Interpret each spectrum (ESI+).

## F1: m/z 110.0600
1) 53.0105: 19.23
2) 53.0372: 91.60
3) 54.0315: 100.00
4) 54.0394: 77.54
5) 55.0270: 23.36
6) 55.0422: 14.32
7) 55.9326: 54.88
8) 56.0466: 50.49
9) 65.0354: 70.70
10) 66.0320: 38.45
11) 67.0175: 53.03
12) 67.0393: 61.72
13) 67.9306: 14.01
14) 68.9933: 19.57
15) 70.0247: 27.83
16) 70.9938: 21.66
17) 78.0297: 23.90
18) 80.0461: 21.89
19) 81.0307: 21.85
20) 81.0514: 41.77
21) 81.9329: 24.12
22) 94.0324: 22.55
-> Tentative composition C6H8NO+. Much of the strong signal is not assigned to this ion. Retention time: 0.7 min.

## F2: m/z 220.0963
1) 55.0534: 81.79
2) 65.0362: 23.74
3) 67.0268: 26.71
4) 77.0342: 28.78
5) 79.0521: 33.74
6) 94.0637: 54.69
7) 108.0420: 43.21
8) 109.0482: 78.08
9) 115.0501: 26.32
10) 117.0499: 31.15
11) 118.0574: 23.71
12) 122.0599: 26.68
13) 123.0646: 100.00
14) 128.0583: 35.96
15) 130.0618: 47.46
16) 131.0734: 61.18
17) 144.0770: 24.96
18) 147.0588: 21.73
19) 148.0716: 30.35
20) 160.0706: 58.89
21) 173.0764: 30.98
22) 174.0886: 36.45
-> Tentative composition C12H14NO3+. Much of the strong signal is not assigned to this ion. Retention time: 0.7 min.

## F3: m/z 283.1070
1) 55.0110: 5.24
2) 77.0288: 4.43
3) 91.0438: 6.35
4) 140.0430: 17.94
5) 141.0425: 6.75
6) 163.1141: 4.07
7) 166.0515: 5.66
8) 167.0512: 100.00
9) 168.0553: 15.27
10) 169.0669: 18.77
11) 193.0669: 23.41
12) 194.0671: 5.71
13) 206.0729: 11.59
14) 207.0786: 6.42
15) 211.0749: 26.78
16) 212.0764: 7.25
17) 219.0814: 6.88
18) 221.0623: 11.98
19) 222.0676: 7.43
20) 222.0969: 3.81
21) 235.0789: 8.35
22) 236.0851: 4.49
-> Composition C16H15N2O3+; not identified further. This scan alone may not settle the call. Much of the strong signal is not assigned to this ion. Retention time: 1.0 min.

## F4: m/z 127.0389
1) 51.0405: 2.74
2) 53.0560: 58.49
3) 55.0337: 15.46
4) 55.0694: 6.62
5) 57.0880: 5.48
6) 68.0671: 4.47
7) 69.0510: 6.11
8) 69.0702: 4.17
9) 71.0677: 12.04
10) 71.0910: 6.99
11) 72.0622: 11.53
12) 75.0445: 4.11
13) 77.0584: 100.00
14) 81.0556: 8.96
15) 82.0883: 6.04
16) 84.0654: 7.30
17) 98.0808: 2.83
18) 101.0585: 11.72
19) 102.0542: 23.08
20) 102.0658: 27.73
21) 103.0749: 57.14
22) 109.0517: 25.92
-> Tentative composition C6H7O3+. Much of the strong signal is not assigned to this ion. Retention time: 0.9 min.

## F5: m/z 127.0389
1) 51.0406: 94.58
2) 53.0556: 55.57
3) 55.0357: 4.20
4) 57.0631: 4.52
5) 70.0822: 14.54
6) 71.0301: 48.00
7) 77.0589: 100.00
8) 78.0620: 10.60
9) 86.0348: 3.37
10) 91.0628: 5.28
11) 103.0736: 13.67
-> Tentative composition C6H7O3+. This scan alone may not settle the call. Much of the strong signal is not assigned to this ion. Retention time: 0.9 min.

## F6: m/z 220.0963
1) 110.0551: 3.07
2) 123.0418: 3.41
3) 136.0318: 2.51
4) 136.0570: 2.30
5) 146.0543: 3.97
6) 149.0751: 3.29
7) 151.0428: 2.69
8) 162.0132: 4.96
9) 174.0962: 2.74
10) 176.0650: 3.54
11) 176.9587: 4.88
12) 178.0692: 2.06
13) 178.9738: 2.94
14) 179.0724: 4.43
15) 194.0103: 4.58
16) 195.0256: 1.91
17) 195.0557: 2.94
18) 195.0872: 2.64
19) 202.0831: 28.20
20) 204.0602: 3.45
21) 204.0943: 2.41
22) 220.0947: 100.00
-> Tentative composition C12H14NO3+. Retention time: 0.7 min.

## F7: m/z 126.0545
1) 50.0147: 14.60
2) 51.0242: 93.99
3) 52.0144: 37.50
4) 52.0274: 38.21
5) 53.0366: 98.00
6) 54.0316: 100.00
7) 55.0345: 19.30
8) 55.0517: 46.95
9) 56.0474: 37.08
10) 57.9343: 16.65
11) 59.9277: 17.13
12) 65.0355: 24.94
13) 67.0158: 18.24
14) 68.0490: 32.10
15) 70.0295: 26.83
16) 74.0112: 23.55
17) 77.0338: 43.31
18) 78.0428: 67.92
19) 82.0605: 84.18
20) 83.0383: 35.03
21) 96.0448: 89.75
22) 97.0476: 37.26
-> Composition C6H8NO2+; not identified further. Much of the strong signal is not assigned to this ion. Retention time: 0.7 min.

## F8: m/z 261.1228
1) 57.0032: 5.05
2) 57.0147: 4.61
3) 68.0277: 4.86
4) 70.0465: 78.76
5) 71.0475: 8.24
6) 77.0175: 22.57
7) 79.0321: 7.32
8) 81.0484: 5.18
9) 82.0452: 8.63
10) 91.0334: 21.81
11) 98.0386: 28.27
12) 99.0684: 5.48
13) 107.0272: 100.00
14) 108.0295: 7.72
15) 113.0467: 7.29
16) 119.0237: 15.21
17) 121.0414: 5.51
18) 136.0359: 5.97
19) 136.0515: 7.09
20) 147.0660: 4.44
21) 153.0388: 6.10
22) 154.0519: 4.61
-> Composition C14H17N2O3+; not identified further. This scan alone may not settle the call. Much of the strong signal is not assigned to this ion. Retention time: 1.0 min.

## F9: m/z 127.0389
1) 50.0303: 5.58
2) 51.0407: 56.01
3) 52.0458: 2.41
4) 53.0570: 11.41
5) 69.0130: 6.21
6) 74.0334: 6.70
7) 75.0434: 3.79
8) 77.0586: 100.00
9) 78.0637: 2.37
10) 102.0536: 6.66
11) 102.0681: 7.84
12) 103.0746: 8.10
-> Tentative composition C6H7O3+. This scan alone may not settle the call. Much of the strong signal is not assigned to this ion. Retention time: 0.9 min.

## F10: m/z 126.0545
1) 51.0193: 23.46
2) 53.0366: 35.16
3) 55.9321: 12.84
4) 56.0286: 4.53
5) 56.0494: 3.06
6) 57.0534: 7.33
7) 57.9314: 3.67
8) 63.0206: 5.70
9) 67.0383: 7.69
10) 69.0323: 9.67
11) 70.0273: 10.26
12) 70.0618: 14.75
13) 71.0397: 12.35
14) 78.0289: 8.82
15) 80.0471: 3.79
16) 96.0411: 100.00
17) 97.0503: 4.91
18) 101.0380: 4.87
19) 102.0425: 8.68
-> Likely formula C6H7NO2 ([M+H]+, ion C6H8NO2+). Retention time: 0.7 min.

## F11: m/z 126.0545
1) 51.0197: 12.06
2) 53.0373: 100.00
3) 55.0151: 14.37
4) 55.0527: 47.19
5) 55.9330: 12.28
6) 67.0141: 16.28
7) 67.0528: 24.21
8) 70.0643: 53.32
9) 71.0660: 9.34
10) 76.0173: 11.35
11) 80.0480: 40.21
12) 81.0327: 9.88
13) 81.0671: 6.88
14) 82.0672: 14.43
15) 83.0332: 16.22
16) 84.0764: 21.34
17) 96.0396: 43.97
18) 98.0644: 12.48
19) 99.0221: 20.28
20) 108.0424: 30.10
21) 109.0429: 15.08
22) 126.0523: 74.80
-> Neutral losses: CH2O2 to 80.0480. Ranked ion formulas (unconfirmed): C6H8NO2+, score 0.82. Top candidate: [M+H]+ of C6H7NO2. Under C6H8NO2+: fragments: 81.0327 C5H5O+, 80.0480 C5H6N+, 70.0643 C4H8N+, 67.0528 C5H7+, 55.0527 C4H7+, 53.0373 C4H5+. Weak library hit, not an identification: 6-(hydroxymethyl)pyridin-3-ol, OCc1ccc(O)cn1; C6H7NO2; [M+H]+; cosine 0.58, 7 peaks. Retention time: 0.7 min.

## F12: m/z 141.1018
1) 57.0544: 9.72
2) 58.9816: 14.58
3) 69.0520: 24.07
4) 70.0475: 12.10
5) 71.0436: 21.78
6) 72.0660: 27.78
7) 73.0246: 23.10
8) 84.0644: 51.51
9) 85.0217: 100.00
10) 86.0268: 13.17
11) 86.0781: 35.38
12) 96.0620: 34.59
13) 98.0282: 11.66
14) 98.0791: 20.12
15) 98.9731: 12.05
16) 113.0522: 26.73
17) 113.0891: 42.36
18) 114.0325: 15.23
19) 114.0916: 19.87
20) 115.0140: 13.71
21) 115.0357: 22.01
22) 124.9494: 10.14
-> Tentative composition C7H13N2O+. This scan alone may not settle the call. Much of the strong signal is not assigned to this ion. Retention time: 0.8 min.

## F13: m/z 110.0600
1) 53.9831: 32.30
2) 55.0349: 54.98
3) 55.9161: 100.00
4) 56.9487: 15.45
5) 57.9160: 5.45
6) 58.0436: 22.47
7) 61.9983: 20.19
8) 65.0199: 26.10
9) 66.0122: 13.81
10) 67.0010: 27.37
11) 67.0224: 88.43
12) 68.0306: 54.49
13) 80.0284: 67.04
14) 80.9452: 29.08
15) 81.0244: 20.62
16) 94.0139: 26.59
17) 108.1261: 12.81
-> Tentative composition C6H8NO+. This scan alone may not settle the call. Much of the strong signal is not assigned to this ion. Retention time: 0.8 min.

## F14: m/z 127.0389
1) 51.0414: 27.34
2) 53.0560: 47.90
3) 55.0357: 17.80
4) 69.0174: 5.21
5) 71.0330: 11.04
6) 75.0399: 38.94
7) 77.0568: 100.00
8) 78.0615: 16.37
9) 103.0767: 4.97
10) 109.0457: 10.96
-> Tentative composition C6H7O3+. This scan alone may not settle the call. Much of the strong signal is not assigned to this ion. Retention time: 0.9 min.

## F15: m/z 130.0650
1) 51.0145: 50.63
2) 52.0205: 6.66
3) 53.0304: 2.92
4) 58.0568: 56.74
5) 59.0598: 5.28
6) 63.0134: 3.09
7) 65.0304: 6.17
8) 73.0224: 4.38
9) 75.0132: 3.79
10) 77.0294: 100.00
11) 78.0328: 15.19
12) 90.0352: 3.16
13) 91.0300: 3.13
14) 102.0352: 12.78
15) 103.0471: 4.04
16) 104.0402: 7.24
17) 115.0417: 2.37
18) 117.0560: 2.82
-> Composition C9H8N+; not identified further. This scan alone may not settle the call. Much of the strong signal is not assigned to this ion. Retention time: 1.0 min.

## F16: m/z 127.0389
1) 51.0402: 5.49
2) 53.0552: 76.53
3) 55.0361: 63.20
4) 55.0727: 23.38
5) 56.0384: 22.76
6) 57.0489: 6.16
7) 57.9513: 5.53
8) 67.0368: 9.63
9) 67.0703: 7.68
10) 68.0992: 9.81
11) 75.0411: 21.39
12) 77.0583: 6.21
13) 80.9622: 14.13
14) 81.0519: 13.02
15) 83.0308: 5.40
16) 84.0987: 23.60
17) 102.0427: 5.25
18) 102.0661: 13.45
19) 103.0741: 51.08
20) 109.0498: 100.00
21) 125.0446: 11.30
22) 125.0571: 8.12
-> Composition C6H7O3+; not identified further. This scan alone may not settle the call. Retention time: 0.9 min.

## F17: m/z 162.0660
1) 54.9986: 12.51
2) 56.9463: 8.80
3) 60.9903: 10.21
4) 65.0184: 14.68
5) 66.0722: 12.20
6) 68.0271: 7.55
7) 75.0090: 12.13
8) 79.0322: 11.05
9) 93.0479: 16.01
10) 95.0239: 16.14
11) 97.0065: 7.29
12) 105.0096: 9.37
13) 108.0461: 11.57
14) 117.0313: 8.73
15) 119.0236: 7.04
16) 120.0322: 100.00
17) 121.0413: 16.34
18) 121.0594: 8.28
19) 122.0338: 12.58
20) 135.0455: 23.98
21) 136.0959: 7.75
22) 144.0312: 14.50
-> Likely formula C8H7N3O ([M+H]+, ion C8H8N3O+). This scan alone may not settle the call. (p = 0.88). Retention time: 0.8 min.
Structure candidates for C8H7N3O [M+H]+, most likely first: 11% 4-Acetylimidazo[4,5-c]pyridine, CC(=O)c1nccc2nc[nH]c12 | 5% 1-(7H-pyrrolo[2,3-d]pyrimidin-2-yl)ethanone, CC(=O)c1ncc2cc[nH]c2n1 | 84% other
Assigned peaks: m/z 95.0239 C4H3N2O+ (loss of C4H5N) | m/z 122.0338 C5H4N3O+ (loss of C3H4)

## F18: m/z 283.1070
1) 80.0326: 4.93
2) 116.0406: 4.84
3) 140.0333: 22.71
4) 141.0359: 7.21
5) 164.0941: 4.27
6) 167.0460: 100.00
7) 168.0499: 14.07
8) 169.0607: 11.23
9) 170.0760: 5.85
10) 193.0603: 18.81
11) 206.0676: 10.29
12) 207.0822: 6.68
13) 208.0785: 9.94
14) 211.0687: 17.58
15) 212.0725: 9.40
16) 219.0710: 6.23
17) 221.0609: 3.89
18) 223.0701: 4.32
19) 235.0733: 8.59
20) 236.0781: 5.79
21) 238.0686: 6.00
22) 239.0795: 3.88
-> Likely formula C16H14N2O3 ([M+H]+, ion C16H15N2O3+). Class: Harmala alkaloids. This scan alone may not settle the call. (p = 0.75). Retention time: 1.1 min.
Assigned peaks: m/z 80.0326 CH6NO3+ | m/z 140.0333 C6H6NO3+ | m/z 167.0460 C7H7N2O3+ | m/z 169.0607 C7H9N2O3+ | m/z 193.0603 C9H9N2O3+ (loss of C7H6)

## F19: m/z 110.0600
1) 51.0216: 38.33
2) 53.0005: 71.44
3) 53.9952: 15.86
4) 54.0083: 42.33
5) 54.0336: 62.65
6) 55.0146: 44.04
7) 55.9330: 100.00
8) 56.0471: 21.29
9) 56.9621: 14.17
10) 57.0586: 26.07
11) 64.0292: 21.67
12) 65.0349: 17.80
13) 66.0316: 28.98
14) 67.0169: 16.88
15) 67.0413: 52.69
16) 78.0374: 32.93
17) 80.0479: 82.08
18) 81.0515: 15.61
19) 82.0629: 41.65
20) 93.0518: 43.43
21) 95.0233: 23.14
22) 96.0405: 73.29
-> Likely formula C6H7NO ([M+H]+, ion C6H8NO+). Retention time: 0.7 min.

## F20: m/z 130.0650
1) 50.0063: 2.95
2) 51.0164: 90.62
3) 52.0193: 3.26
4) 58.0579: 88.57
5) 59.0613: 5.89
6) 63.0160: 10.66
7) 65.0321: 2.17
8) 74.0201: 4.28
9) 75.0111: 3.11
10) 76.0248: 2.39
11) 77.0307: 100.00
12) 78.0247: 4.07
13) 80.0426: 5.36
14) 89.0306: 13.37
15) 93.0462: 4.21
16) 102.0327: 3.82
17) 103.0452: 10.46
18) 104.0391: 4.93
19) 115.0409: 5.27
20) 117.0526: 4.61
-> Composition C9H8N+; not identified further. This scan alone may not settle the call. Much of the strong signal is not assigned to this ion. Retention time: 1.0 min.

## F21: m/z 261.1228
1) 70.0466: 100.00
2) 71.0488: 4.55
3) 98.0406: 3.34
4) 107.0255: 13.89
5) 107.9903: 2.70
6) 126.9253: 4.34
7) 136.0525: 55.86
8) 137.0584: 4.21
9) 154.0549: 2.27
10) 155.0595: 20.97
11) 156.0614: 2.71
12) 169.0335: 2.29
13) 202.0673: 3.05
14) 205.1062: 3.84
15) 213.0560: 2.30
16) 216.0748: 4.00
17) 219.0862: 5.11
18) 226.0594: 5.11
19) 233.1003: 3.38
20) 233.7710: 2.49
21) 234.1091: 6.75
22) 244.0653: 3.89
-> Composition C14H17N2O3+; not identified further. This scan alone may not settle the call. Retention time: 1.0 min.

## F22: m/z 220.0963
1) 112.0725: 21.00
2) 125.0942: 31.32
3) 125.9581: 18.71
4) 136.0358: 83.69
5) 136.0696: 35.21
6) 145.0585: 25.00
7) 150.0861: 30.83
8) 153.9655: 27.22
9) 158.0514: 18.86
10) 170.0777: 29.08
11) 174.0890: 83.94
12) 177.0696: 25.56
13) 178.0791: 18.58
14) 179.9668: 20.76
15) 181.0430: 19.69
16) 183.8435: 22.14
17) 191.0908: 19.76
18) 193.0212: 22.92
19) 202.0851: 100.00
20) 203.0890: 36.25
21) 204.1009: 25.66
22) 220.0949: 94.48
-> Composition C12H14NO3+; not identified further. Much of the strong signal is not assigned to this ion. Retention time: 0.7 min.

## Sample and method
Sample origin: Antarctic bacteria
Mass spectrometer: Agilent QTOF
Project: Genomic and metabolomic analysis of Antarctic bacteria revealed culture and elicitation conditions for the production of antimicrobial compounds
